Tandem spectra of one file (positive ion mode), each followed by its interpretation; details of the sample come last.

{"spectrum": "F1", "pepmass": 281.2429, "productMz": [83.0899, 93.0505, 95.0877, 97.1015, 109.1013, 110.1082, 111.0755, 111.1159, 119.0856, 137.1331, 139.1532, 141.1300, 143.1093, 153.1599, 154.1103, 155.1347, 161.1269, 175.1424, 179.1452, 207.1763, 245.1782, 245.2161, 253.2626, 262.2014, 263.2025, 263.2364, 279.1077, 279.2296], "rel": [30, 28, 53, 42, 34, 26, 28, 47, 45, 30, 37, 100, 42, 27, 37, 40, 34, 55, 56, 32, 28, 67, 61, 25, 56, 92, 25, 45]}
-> No formula scored well. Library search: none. It comes off at 333 s.

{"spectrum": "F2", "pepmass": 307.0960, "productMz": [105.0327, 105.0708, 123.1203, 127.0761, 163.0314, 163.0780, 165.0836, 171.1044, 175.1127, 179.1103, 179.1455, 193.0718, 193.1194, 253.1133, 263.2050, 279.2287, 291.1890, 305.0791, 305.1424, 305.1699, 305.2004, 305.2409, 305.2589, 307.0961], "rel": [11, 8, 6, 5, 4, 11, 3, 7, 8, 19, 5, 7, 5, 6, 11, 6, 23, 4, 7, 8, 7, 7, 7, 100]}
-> Ion formula probably C17H16NaO4+. A better scan would help confirm this. It comes off at 347 s.

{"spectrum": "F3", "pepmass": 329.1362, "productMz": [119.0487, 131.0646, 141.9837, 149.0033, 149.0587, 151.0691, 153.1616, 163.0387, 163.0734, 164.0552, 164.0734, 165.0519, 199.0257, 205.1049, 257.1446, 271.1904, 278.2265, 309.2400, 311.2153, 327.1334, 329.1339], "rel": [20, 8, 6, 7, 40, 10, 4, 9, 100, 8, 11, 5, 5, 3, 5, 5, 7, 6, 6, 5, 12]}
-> Ion formula probably C19H21O5+. A better scan would help confirm this. It comes off at 342 s.

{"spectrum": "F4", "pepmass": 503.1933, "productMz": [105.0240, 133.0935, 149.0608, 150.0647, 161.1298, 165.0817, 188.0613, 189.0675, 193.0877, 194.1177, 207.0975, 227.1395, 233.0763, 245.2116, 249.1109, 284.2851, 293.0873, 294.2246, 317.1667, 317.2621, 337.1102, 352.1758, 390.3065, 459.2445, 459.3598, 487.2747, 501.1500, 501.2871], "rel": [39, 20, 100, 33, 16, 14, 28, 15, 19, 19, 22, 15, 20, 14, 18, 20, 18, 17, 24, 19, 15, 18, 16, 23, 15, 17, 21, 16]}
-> Composition C26H31O10+; not identified further. A better scan would help confirm this. Some main peaks are unassigned, so the spectrum may be mixed. It comes off at 334 s.

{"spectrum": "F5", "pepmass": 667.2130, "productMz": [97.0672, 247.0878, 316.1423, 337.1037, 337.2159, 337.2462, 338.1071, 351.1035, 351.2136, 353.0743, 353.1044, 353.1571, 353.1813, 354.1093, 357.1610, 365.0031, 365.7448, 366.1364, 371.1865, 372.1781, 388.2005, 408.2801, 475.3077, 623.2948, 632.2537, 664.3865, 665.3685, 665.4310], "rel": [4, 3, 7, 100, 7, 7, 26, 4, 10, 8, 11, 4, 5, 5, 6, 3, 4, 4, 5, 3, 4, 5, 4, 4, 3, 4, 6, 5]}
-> Candidate ion formulas, none certain: C36H36NaO11+, score 0.09. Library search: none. It comes off at 335 s.

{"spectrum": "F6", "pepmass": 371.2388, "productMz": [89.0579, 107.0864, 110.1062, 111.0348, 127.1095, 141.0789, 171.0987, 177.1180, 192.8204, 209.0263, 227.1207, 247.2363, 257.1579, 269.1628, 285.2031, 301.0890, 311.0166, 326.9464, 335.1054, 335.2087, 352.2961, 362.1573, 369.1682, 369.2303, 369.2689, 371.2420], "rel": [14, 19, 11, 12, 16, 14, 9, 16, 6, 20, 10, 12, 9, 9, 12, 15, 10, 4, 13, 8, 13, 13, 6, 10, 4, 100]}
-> Small ions: 107.0864 C8H11+, 89.0579 C4H9O2+. Commonly read as 89.0579 (polyethylene glycol unit), though other structures fit. No formula scored well. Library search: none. It comes off at 331 s.

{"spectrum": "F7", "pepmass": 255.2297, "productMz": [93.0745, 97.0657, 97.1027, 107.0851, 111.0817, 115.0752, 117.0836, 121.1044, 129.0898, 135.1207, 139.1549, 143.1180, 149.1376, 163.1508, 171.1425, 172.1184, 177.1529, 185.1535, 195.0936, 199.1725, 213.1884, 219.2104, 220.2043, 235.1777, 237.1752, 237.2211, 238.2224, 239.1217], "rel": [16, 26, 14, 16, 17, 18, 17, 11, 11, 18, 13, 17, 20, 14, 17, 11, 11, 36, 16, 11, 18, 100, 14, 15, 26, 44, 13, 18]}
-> Precursor loses H2O to 237.2211, 2 H2O to 219.2104. Ion formula probably C16H31O2+. It comes off at 343 s.

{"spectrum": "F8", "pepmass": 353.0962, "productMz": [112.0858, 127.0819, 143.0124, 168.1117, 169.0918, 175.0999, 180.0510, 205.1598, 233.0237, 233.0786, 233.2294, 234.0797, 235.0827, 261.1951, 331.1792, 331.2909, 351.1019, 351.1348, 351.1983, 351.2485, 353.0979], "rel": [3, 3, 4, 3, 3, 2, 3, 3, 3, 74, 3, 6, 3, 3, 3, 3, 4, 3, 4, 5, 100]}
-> C18H18NaO6+; most likely C18H18O6 as [M+Na]+. No structure assigned. A better scan would help confirm this. It comes off at 334 s.
Possible structures for C18H18O6 [M+Na]+ (probability): O=C(OCCOCCOC(=O)c1ccccc1O)c1ccccc1 (in silico), p=0.18 | none of these, p=0.82

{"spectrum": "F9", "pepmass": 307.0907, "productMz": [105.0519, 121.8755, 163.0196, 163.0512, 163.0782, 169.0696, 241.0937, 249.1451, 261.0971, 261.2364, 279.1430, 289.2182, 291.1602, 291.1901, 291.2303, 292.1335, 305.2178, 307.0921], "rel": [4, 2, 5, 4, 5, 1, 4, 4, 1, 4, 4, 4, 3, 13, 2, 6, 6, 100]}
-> Ion formula probably C17H16NaO4+. A better scan would help confirm this. It comes off at 350 s.

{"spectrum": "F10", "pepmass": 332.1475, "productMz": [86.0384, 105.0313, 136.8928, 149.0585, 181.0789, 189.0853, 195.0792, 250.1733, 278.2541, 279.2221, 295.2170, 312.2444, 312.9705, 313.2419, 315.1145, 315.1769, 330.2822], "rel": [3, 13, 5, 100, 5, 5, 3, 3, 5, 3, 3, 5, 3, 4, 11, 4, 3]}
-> Composition C18H22NO5+; not identified further. A better scan would help confirm this. It comes off at 350 s.
Possible structures for C18H18O5 [M+NH4]+ (probability): Diethylene glycol dibenzoate, O=C(OCCOCCOC(=O)c1ccccc1)c1ccccc1, p=0.30 | none of these, p=0.70

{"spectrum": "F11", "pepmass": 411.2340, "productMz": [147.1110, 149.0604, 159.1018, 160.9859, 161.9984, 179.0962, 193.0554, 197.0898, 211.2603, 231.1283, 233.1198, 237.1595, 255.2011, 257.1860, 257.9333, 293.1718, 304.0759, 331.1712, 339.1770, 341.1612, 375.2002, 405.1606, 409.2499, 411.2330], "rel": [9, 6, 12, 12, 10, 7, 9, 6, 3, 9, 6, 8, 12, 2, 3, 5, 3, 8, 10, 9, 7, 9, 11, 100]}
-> Composition C20H36NaO7+; not identified further. Another ion of the same compound would help confirm this. It comes off at 331 s.

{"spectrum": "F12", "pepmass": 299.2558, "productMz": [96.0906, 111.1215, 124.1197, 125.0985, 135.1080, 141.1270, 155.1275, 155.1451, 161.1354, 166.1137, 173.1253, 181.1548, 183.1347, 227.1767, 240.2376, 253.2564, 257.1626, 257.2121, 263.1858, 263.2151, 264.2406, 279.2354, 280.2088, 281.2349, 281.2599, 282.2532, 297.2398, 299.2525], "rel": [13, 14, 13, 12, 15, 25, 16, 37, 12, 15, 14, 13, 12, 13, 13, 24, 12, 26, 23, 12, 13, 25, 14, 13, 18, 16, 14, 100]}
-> Precursor loses C3H6 to 257.2121. No formula scored well. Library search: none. It comes off at 333 s.

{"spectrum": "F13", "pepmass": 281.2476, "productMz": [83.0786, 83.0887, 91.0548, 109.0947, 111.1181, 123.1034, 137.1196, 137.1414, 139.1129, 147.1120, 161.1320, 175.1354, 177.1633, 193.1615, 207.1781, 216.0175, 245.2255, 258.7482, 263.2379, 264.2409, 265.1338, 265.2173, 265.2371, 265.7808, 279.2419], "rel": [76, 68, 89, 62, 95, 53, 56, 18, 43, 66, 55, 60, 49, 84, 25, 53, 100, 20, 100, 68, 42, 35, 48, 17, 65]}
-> Precursor loses H2O to 263.2379, 2 H2O to 245.2255. Ion formula probably C18H33O2+. It comes off at 328 s.

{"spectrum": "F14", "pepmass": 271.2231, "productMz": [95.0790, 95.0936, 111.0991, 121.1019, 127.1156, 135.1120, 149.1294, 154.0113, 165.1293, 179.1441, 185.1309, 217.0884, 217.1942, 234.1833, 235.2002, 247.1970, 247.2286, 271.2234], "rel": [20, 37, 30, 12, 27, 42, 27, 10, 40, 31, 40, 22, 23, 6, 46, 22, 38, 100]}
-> Precursor loses 3 H2O to 217.1942. Ion formula probably C16H31O3+. A better scan would help confirm this. It comes off at 348 s.

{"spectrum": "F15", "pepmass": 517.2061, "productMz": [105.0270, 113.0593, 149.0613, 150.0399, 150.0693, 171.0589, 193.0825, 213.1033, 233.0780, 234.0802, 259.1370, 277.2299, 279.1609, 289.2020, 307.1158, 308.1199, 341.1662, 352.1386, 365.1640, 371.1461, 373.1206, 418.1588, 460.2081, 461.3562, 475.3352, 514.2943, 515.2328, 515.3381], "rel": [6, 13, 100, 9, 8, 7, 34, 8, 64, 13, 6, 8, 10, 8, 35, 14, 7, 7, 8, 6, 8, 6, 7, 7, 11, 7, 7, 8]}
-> Ion formula probably C27H33O10+. A better scan would help confirm this. It comes off at 348 s.
Possible structures for C27H32O10 [M+H]+ (probability): O=C(CCCC(=O)OCCOCCOC(=O)c1ccccc1)OCCOCCOC(=O)c1ccccc1 (in silico), p=0.12 | CC(C)(C(=O)OCCOCCOC(=O)c1ccccc1)C(=O)OCCOCCOC(=O)c1ccccc1 (in silico), p=0.03 | none of these, p=0.85

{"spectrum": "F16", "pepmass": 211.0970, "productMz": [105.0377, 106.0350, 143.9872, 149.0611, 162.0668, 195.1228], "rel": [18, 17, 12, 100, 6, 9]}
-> [M+H]+ of C11H14O4, probably 2-(2-Hydroxyethoxy)ethyl benzoate, O=C(OCCOCCO)c1ccccc1. A better scan would help confirm this. It comes off at 321 s.
Possible structures for C11H14O4 [M+H]+ (probability): 2-(2-Hydroxyethoxy)ethyl benzoate, O=C(OCCOCCO)c1ccccc1, p=0.77 | none of these, p=0.23

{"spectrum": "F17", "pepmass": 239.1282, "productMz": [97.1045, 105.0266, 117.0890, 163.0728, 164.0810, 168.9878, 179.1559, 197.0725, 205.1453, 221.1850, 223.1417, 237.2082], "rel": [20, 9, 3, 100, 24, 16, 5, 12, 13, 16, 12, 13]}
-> Composition C13H19O4+; not identified further. A better scan would help confirm this. Some main peaks are unassigned, so the spectrum may be mixed. It comes off at 340 s.

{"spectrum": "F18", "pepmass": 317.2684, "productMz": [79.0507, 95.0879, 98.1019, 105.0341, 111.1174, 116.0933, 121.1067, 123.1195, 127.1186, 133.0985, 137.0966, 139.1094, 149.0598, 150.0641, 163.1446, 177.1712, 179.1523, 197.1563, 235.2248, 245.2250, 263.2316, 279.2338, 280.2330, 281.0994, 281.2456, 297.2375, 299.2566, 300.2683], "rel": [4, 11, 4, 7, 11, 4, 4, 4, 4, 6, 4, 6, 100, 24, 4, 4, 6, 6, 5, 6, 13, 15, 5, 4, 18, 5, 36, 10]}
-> Precursor loses H2O to 299.2566, 2 H2O to 281.2456. C18H37O4+; most likely C18H36O4 as [M+H]+. No structure assigned. It comes off at 333 s.

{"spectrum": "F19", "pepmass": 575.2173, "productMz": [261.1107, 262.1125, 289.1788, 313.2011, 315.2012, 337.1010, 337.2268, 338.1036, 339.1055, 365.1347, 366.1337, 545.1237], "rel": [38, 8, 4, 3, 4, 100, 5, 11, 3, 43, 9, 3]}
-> Ion formula probably C31H36NaO9+. It comes off at 338 s.

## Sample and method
Source given for the study: environmental samples
Acquired on: maXis
Sample: material: soil swab near human cadaver; setting: temperate forest facility; treatment: cadaver decomposition; method: reverse phase C18, positive ESI, maXis II
Study: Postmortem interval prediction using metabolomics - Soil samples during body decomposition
